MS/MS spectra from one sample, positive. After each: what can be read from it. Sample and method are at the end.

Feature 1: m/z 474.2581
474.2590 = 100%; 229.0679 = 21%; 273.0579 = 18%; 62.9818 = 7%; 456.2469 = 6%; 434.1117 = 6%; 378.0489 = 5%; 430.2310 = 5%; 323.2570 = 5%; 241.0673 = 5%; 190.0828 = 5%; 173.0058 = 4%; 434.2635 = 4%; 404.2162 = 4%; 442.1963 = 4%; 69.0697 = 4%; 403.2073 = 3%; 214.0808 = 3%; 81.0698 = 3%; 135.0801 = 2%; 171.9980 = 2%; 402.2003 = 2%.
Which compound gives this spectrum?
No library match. No confident formula. Neutral losses: H2O to 456.2469. Small ions: 135.0801 C9H11O+, 81.0698 C6H9+, 69.0697 C5H9+. Observed at 7.7 min.

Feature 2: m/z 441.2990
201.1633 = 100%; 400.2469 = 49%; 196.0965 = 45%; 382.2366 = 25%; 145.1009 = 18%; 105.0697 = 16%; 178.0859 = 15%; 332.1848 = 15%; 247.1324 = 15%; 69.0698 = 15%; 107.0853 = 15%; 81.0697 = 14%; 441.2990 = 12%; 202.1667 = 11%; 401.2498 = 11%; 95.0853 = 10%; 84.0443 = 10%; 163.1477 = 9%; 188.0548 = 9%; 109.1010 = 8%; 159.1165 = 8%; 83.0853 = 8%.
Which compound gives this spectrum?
The ion is C28H41O4+. This scan alone may not settle the call. Observed at 7.9 min.
Peaks:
69.0698 = C5H9+
81.0697 = C6H9+
83.0853 = C6H11+
95.0853 = C7H11+
105.0697 = C8H9+
107.0853 = C8H11+
109.1010 = C8H13+
145.1009 = C11H13+
159.1165 = C12H15+
163.1477 = C12H19+
201.1633 = C15H21+
247.1324 = C15H19O3+ (loss of C13H22O)
441.2990 = precursor

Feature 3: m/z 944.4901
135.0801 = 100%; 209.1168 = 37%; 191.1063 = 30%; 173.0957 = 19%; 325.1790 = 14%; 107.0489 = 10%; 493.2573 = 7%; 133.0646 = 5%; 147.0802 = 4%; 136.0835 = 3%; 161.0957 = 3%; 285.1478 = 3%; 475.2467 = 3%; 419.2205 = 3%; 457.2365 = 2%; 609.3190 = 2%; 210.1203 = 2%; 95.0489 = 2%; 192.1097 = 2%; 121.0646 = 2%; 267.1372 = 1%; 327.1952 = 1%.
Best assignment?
Ion C57H70NO11+, likely [M+NH4]+ of C57H66O11; structure open. Observed at 7.7 min.
Peaks:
107.0489 = C7H7O+
133.0646 = C9H9O+
135.0801 = C9H11O+
173.0957 = C12H13O+
191.1063 = C12H15O2+
209.1168 = C12H17O3+
325.1790 = C21H25O3+
493.2573 = C30H37O6+
Candidates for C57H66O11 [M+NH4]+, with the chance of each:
CC(C)(c1ccc(OCC(O)CO)cc1)c1ccc(OCC(O)COc2ccc(C(C)(C)c3ccc(OCC(O)COc4ccc(C(C)(C)c5ccc(OCC6CO6)cc5)cc4)cc3)cc2)cc1 (in silico) (0.16)
other (0.84)

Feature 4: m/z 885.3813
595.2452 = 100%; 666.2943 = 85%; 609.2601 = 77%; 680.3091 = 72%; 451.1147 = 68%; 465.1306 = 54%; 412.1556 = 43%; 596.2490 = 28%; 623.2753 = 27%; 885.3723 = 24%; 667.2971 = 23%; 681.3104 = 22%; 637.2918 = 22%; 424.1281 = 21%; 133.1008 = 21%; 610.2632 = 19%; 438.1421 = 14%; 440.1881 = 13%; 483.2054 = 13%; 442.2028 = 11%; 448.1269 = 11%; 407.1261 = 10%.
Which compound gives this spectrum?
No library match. No confident formula. Small ions: 133.1008 C10H13+. Observed at 7.8 min.

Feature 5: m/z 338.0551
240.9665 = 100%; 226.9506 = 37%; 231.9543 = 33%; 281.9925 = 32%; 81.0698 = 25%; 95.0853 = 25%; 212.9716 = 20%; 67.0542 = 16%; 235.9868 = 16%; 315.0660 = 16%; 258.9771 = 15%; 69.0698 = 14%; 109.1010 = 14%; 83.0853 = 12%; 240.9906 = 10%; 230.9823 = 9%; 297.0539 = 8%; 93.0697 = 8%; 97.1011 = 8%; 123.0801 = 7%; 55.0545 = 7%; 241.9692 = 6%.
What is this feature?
Reads as inorganic or metal-containing ion. This scan alone may not settle the call. Observed at 7.8 min.

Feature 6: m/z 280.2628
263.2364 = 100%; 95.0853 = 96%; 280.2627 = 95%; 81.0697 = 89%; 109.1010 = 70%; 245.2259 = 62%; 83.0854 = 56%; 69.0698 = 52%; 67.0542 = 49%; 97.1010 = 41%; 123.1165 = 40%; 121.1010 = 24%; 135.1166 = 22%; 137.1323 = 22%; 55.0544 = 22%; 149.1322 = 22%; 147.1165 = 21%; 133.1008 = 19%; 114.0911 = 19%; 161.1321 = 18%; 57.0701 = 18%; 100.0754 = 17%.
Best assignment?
Tentatively the lipid FA 18:2 amide (C18H33NO, [M+H]+). Observed at 7.6 min.
Peaks:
55.0544 = C4H7+
57.0701 = C4H9+
67.0542 = C5H7+
69.0698 = C5H9+
81.0697 = C6H9+ (loss of C12H25NO)
83.0854 = C6H11+ (loss of C12H23NO)
95.0853 = C7H11+ (loss of C11H23NO)
97.1010 = C7H13+ (loss of C11H21NO)
100.0754 = C5H10NO+ (loss of C13H24)
109.1010 = C8H13+ (loss of C10H21NO)
114.0911 = C6H12NO+ (loss of C12H22)
121.1010 = C9H13+ (loss of C9H21NO)
123.1165 = C9H15+ (loss of C9H19NO)
133.1008 = C10H13+ (loss of C8H21NO)
135.1166 = C10H15+ (loss of C8H19NO)
137.1323 = C10H17+ (loss of C8H17NO)
147.1165 = C11H15+ (loss of C7H19NO)
149.1322 = C11H17+ (loss of C7H17NO)
245.2259 = C18H29+ (loss of H2O + NH3)
263.2364 = C18H31O+ (loss of NH3)
280.2627 = precursor

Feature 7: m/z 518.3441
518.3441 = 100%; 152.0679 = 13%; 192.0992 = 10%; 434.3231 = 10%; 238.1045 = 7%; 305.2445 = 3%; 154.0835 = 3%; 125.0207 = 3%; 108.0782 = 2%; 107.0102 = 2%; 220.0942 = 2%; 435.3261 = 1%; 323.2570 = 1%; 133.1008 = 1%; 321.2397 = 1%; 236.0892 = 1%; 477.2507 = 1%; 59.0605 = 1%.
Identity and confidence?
Ion C28H49NNaO6+, likely [M+Na]+ of C28H49NO6; structure open. Observed at 7.7 min.
Peaks:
107.0102 = C4H4NaO2+
108.0782 = C5H11NNa+
125.0207 = C4H6NaO3+
133.1008 = C10H13+
152.0679 = C6H11NNaO2+
154.0835 = C6H13NNaO2+
192.0992 = C9H15NNaO2+
220.0942 = C10H15NNaO3+
236.0892 = C10H15NNaO4+
238.1045 = C10H17NNaO4+
305.2445 = C18H34NaO2+
321.2397 = C18H34NaO3+ (loss of C10H15NO3)
323.2570 = C20H35O3+ (loss of C8H14NNaO3)
434.3231 = C24H45NNaO4+ (loss of C4H4O2)
518.3441 = precursor

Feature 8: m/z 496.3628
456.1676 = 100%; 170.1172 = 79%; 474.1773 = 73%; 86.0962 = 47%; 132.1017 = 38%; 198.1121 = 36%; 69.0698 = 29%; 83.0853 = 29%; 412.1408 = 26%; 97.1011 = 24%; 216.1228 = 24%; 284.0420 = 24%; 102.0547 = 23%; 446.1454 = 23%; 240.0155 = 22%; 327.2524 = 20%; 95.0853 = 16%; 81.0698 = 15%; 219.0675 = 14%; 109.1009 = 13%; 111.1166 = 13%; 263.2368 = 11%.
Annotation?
Ion C28H50NO6+, likely [M+H]+ of C28H49NO6; structure open. Observed at 7.7 min.
Peaks:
69.0698 = C5H9+
81.0698 = C6H9+
83.0853 = C6H11+
86.0962 = C5H12N+
95.0853 = C7H11+
97.1011 = C7H13+
102.0547 = C4H8NO2+
109.1009 = C8H13+
111.1166 = C8H15+
132.1017 = C6H14NO2+
170.1172 = C9H16NO2+
198.1121 = C10H16NO3+
216.1228 = C10H18NO4+
263.2368 = C18H31O+
327.2524 = C19H35O4+ (loss of C9H15NO2)

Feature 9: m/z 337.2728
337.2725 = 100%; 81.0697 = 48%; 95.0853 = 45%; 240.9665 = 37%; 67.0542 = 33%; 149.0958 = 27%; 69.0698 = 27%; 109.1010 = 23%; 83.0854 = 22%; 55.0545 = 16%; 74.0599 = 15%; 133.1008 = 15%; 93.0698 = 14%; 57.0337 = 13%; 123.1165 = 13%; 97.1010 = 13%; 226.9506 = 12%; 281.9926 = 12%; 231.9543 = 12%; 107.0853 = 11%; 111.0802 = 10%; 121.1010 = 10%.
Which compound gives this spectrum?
Tentatively the lipid MG 18:2 (C21H38O4, [M+H-H2O]+). Observed at 7.7 min.
Peaks:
55.0545 = C4H7+
57.0337 = C3H5O+
67.0542 = C5H7+
69.0698 = C5H9+
81.0697 = C6H9+
83.0854 = C6H11+
93.0698 = C7H9+
95.0853 = C7H11+
97.1010 = C7H13+
107.0853 = C8H11+
109.1010 = C8H13+
111.0802 = C7H11O+
121.1010 = C9H13+
123.1165 = C9H15+
133.1008 = C10H13+
149.0958 = C10H13O+ (loss of C11H24O2)
337.2725 = precursor

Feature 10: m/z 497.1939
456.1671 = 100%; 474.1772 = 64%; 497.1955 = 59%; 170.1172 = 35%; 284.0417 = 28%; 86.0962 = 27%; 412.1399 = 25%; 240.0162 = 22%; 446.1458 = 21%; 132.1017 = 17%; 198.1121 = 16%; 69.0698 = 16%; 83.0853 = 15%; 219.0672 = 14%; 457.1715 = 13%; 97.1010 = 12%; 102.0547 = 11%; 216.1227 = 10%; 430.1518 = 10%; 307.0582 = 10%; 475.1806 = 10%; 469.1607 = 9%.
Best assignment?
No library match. No confident formula. Small ions: 170.1172 C9H16NO2+, 132.1017 C6H14NO2+, 102.0547 C4H8NO2+, 97.1010 C7H13+, 86.0962 C5H12N+, 83.0853 C6H11+, 69.0698 C5H9+. Observed at 7.7 min.

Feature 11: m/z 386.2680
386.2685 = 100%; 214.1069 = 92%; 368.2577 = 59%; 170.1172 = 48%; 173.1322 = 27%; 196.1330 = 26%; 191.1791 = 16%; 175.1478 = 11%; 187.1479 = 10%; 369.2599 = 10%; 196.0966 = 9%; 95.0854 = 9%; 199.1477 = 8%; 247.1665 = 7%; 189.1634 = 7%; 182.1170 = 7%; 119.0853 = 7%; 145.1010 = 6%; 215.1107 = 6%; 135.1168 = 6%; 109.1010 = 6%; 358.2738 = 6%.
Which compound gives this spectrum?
Ion C24H36NO3+, likely [M+H]+ of C24H35NO3; structure open. Observed at 7.7 min.
Peaks:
95.0854 = C7H11+
109.1010 = C8H13+
119.0853 = C9H11+
135.1168 = C10H15+
145.1010 = C11H13+
170.1172 = C9H16NO2+
173.1322 = C13H17+
175.1478 = C13H19+
182.1170 = C10H16NO2+
187.1479 = C14H19+ (loss of C10H17NO3)
189.1634 = C14H21+ (loss of C10H15NO3)
191.1791 = C14H23+ (loss of C10H13NO3)
196.0966 = C10H14NO3+ (loss of C14H22)
196.1330 = C11H18NO2+ (loss of C13H18O)
199.1477 = C15H19+ (loss of C9H17NO3)
358.2738 = C23H36NO2+ (loss of CO)
368.2577 = C24H34NO2+ (loss of H2O)
386.2685 = precursor

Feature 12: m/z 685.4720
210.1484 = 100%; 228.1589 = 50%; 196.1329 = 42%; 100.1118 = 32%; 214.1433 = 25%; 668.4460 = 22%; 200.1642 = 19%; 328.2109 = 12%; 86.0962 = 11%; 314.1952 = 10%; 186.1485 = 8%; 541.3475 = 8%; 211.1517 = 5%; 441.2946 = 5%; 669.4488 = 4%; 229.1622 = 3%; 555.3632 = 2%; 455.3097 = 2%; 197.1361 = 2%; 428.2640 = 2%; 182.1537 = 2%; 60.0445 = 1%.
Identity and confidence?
Ion C35H65N4O9+, likely [M+NH4]+ of C35H61N3O9; structure open. Likely class: Peptidomimetics. Observed at 7.9 min.
Peaks:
86.0962 = C5H12N+
100.1118 = C6H14N+
186.1485 = C10H20NO2+
196.1329 = C11H18NO2+
200.1642 = C11H22NO2+
210.1484 = C12H20NO2+
214.1433 = C11H20NO3+
228.1589 = C12H22NO3+
314.1952 = C16H28NO5+
328.2109 = C17H30NO5+
441.2946 = C23H41N2O6+
541.3475 = C28H49N2O8+ (loss of C7H16N2O)
668.4460 = C35H62N3O9+ (loss of NH3)
Candidates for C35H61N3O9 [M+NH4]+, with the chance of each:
Enniatin A1, CCC(C)C1C(=O)OC(C(C)C)C(=O)N(C)C(C(C)CC)C(=O)OC(C(C)C)C(=O)N(C)C(C(C)C)C(=O)OC(C(C)C)C(=O)N1C (0.10)
CCC(C)C1C(=O)OC(C(C)C)C(=O)N(C)C(CC(C)C)C(=O)OC(C(C)C)C(=O)N(C)C(C(C)C)C(=O)OC(C(C)C)C(=O)N1C (0.03)
other (0.87)

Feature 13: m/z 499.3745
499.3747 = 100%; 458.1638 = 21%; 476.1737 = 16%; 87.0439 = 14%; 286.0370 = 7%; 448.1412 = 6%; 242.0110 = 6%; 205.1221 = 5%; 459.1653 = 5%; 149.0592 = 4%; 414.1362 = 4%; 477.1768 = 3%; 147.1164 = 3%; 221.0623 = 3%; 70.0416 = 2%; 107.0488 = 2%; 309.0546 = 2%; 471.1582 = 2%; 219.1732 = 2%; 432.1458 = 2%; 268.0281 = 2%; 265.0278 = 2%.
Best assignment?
Tentative composition C30H52NaO4+. This scan alone may not settle the call. Observed at 7.8 min.

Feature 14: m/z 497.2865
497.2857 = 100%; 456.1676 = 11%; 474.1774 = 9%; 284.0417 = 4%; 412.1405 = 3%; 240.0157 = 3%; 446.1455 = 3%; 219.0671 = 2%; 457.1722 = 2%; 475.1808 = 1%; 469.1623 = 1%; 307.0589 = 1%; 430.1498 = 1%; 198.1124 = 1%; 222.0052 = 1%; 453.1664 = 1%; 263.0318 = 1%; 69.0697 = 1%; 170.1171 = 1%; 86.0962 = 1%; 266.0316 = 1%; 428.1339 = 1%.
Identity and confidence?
The ion is C28H42NaO6+. Another ion of the same compound would help confirm this. Observed at 7.9 min.

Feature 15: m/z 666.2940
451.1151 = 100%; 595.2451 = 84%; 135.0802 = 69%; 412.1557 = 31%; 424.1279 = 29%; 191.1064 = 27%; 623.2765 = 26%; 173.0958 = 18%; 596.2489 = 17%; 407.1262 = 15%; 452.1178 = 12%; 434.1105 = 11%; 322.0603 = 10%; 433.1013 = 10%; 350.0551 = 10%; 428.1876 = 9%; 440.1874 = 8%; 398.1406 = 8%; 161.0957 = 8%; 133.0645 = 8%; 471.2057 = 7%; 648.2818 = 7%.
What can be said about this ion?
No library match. No confident formula. Small ions: 135.0802 C9H11O+. Observed at 7.6 min.

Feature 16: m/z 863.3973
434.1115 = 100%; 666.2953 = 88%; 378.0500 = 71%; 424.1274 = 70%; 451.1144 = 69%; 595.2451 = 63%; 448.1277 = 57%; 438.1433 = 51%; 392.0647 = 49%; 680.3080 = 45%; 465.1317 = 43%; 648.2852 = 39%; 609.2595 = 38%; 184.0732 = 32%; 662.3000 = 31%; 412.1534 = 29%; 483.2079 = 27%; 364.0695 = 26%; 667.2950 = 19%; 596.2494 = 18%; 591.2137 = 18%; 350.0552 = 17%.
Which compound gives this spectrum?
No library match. No confident formula. Observed at 7.8 min.

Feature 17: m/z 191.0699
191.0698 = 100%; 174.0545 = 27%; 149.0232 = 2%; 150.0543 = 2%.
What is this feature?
Likely calcium adduct ion: CaC5H15N2O3+. This scan alone may not settle the call. Observed at 7.8 min.

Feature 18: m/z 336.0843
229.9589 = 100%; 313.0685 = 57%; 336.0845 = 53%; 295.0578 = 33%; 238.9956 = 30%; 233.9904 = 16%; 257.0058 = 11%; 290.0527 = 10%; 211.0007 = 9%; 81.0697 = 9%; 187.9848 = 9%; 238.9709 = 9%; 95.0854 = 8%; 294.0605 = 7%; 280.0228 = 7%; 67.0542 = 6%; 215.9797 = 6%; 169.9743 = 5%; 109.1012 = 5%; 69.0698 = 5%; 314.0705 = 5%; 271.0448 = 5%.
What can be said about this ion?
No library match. No confident formula. Small ions: 109.1012 C8H13+, 95.0854 C7H11+, 81.0697 C6H9+, 69.0698 C5H9+, 67.0542 C5H7+. Observed at 7.8 min.

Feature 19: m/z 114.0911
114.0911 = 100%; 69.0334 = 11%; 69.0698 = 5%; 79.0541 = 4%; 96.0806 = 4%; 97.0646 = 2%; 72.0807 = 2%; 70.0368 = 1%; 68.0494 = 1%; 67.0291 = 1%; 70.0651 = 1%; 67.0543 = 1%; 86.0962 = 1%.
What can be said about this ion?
Likely Caprolactam, OC1=NCCCCC1 (C6H11NO, [M+H]+). Observed at 7.7 min.
Peaks:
67.0543 = C5H7+ (loss of CH5NO)
68.0494 = C4H6N+ (loss of C2H6O)
69.0334 = C4H5O+ (loss of C2H7N)
69.0698 = C5H9+ (loss of CH3NO)
70.0651 = C4H8N+ (loss of C2H4O)
72.0807 = C4H10N+ (loss of C2H2O)
79.0541 = C6H7+ (loss of H2O + NH3)
86.0962 = C5H12N+ (loss of CO)
96.0806 = C6H10N+ (loss of H2O)
97.0646 = C6H9O+ (loss of NH3)
114.0911 = precursor
Candidates, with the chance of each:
Caprolactam, OC1=NCCCCC1 as [M+H]+ (0.76)
Aminocaproic acid, NCCCCCC(=O)O as [M+H-H2O]+ (0.08)
other (0.16)

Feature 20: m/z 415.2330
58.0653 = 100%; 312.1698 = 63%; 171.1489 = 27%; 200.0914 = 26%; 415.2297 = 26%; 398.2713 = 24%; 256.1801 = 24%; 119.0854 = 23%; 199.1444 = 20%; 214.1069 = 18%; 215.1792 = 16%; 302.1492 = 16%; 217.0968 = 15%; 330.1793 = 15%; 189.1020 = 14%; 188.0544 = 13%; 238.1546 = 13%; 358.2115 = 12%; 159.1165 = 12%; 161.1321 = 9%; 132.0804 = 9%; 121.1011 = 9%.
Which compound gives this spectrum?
[M+H]+ of C22H30N4O4; a weak lead is Tentoxin, CC(C)CC1NC(=O)C(C)N(C)C(=O)CNC(=O)C(=Cc2ccccc2)N(C)C1=O or something close to it. Likely class: Carboxylic acids and derivatives. Observed at 7.6 min.
Peaks:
58.0653 = C3H8N+
119.0854 = C9H11+
121.1011 = C9H13+
132.0804 = C9H10N+
159.1165 = C12H15+
161.1321 = C12H17+
171.1489 = C9H19N2O+
188.0544 = C5H8N4O4+•
189.1020 = C11H13N2O+
199.1444 = C10H19N2O2+
200.0914 = C9H14NO4+
214.1069 = C10H16NO4+
215.1792 = C16H23+
217.0968 = C12H13N2O2+ (loss of C10H18N2O2)
238.1546 = C12H20N3O2+ (loss of C10H11NO2)
256.1801 = C16H22N3+ (loss of C6H9NO4)
302.1492 = C16H20N3O3+ (loss of C6H11NO)
312.1698 = C18H22N3O2+ (loss of C4H9NO2)
358.2115 = C20H28N3O3+ (loss of C2H3NO)
415.2297 = precursor
Candidates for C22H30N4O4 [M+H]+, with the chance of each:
Tentoxin, CC(C)CC1NC(=O)C(C)N(C)C(=O)CNC(=O)C(=Cc2ccccc2)N(C)C1=O (0.69)
CC(C)CC1NC(=O)C(=Cc2ccccc2)N(C)C(=O)CNC(=O)C(C)N(C)C1=O (0.03)
other (0.28)

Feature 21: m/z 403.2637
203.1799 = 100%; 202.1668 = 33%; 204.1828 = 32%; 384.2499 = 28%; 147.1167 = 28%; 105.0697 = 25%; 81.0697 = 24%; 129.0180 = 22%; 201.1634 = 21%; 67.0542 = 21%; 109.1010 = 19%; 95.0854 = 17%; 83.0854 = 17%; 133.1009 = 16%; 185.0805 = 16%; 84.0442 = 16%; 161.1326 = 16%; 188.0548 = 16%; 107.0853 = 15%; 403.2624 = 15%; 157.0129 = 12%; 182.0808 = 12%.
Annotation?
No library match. No confident formula. Small ions: 161.1326 C12H17+, 157.0129 C6H5O5+, 147.1167 C11H15+, 133.1009 C10H13+, 129.0180 C5H5O4+, 109.1010 C8H13+, 107.0853 C8H11+, 105.0697 C8H9+, 95.0854 C7H11+, 84.0442 C4H6NO+, 83.0854 C6H11+, 81.0697 C6H9+, 67.0542 C5H7+. Observed at 7.6 min.

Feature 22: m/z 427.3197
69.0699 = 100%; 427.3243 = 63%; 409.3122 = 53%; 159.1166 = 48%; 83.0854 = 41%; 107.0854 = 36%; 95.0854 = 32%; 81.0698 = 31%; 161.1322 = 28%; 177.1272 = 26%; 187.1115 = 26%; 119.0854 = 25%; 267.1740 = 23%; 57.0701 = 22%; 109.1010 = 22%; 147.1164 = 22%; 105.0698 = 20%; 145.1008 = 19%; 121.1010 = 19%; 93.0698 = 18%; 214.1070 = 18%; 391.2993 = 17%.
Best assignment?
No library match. No confident formula. Neutral losses: 2 H2O to 391.2993. Small ions: 161.1322 C12H17+, 159.1166 C12H15+, 147.1164 C11H15+, 145.1008 C11H13+, 121.1010 C9H13+, 119.0854 C9H11+, 109.1010 C8H13+, 107.0854 C8H11+, 105.0698 C8H9+, 95.0854 C7H11+, 93.0698 C7H9+, 83.0854 C6H11+, 81.0698 C6H9+, 69.0699 C5H9+, 57.0701 C4H9+. Observed at 7.6 min.

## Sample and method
Organism: Alternaria
Instrument: Q Exactive
Method: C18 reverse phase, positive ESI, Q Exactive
Time: 3 weeks
Material: fungal culture extract
Extract: ethyl acetate
Data set: Chemical and Genetic Fungal Diversity
